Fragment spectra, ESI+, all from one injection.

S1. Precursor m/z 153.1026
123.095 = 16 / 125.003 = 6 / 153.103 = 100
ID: The ion is C8H13N2O+. This scan alone may not settle the call. Eluted at 0.9 min.

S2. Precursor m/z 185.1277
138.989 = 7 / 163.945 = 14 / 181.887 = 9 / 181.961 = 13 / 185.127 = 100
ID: Ion formula probably C9H17N2O2+. Eluted at 1.1 min.

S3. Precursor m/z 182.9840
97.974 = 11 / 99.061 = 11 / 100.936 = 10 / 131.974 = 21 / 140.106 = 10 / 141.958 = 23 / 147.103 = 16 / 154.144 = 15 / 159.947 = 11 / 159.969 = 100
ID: Reads as inorganic or metal-containing ion. Confidence 0.80. Eluted at 1.2 min.

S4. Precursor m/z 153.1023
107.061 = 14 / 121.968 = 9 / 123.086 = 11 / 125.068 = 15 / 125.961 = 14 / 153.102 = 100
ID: Ion formula probably C8H13N2O+. This scan alone may not settle the call. Eluted at 1.5 min.

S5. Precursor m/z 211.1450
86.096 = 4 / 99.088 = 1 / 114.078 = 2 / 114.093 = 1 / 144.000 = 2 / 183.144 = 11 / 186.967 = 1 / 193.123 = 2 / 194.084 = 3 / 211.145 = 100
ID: Ion formula probably C11H19N2O2+. This scan alone may not settle the call. Eluted at 2.0 min.

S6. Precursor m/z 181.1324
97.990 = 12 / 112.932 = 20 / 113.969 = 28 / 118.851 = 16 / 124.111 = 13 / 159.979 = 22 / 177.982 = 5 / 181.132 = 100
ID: Ion formula probably C10H17N2O+. This scan alone may not settle the call. Eluted at 2.0 min.

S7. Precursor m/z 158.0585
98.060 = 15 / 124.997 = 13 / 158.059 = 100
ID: Ion formula probably C8H9NNaO+. Another ion of the same compound would help confirm this. Confidence 0.55. Eluted at 2.6 min.
Peaks:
98.060 C5H8NO+ (loss of C3HNa)
158.059 C8H9NNaO+ precursor

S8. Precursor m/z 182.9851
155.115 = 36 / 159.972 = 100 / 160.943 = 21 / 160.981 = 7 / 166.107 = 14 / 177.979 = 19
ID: Reads as inorganic or metal-containing ion. This scan alone may not settle the call. Confidence 0.78. Eluted at 2.7 min.

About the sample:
Mass spectrometer: maXis
Run type: blank
Data set: Staphylococcus healthy skin isolates
